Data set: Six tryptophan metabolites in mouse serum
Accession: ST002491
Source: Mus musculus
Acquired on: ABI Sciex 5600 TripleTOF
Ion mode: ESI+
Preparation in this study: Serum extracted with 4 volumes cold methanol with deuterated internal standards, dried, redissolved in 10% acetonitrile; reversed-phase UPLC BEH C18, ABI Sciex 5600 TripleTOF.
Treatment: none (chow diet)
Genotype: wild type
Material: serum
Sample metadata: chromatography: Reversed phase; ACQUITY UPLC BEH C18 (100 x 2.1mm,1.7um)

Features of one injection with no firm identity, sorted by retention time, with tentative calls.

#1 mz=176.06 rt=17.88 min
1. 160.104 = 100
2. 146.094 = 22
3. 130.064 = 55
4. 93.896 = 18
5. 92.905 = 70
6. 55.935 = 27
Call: Reads as inorganic or metal-containing ion. This scan alone may not settle the call. Estimated probability 0.78.

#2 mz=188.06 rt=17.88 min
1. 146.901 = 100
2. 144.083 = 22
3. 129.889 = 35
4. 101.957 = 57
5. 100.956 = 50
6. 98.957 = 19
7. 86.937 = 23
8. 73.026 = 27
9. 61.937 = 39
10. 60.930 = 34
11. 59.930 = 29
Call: Reads as inorganic or metal-containing ion. This scan alone may not settle the call. Estimated probability 0.78.

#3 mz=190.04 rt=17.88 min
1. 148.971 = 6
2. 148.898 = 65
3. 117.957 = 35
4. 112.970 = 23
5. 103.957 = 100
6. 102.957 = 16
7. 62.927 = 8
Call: Reads as inorganic or metal-containing ion. This scan alone may not settle the call. Estimated probability 0.78.

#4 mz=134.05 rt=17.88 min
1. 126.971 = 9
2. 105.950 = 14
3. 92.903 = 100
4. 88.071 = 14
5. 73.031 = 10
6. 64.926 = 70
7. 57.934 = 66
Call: Reads as inorganic or metal-containing ion. Estimated probability 0.80.

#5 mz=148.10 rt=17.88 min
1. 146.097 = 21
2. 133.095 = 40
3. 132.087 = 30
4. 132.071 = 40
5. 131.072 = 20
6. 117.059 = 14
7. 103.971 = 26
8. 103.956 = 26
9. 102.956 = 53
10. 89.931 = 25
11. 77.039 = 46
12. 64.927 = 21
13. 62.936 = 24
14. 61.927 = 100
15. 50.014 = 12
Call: Reads as inorganic or metal-containing ion. This scan alone may not settle the call. Estimated probability 0.78.

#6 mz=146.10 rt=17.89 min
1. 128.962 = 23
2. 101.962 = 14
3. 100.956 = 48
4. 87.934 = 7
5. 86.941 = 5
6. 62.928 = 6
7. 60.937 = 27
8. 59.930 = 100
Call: Reads as inorganic or metal-containing ion. Estimated probability 0.80.

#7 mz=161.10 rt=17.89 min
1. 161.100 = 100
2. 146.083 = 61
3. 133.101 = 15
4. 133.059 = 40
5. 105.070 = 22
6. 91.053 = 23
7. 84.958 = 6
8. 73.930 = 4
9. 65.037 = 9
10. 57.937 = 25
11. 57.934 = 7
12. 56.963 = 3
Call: No annotation.

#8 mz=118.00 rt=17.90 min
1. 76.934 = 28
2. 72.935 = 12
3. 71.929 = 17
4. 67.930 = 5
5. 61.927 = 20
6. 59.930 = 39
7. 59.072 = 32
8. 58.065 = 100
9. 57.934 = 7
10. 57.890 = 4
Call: Reads as inorganic or metal-containing ion. This scan alone may not settle the call. Estimated probability 0.78.

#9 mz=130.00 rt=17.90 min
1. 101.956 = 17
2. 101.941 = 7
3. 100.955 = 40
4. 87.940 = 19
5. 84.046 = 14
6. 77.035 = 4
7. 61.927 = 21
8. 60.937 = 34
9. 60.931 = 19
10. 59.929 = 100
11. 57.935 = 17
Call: Reads as inorganic or metal-containing ion. Estimated probability 0.80.

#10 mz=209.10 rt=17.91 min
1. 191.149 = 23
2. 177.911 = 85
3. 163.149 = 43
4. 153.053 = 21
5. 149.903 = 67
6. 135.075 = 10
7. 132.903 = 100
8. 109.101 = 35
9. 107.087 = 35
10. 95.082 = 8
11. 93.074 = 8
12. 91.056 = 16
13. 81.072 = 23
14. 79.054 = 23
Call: Reads as inorganic or metal-containing ion. This scan alone may not settle the call. Estimated probability 0.78.

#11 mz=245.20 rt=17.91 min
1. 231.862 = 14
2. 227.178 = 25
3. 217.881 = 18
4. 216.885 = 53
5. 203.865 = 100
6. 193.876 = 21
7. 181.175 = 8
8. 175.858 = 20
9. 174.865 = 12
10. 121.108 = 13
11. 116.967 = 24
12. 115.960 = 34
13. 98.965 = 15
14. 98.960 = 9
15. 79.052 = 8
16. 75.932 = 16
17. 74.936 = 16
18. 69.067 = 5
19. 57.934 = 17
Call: Reads as inorganic or metal-containing ion. This scan alone may not settle the call. Estimated probability 0.78.

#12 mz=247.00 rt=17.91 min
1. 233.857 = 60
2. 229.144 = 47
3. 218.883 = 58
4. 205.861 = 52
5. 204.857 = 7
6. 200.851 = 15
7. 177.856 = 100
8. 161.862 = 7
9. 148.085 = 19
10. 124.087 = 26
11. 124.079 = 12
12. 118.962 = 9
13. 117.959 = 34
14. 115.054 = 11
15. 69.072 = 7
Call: Reads as inorganic or metal-containing ion. This scan alone may not settle the call. Estimated probability 0.78.

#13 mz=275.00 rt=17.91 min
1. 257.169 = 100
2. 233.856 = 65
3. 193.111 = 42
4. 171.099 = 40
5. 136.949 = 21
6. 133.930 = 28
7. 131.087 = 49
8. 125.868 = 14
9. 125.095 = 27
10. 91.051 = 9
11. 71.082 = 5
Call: Reads as inorganic or metal-containing ion. This scan alone may not settle the call. Estimated probability 0.78.

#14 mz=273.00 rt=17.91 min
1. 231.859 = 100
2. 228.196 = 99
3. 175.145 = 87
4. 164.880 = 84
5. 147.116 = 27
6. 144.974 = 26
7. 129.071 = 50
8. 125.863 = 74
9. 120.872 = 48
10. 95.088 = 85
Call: Reads as inorganic or metal-containing ion. This scan alone may not settle the call. Estimated probability 0.78.

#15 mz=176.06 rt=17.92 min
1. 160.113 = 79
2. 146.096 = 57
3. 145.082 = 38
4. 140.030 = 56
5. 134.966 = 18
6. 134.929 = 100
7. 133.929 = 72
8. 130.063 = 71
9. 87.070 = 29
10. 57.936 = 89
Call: Reads as inorganic or metal-containing ion. This scan alone may not settle the call. Estimated probability 0.78.
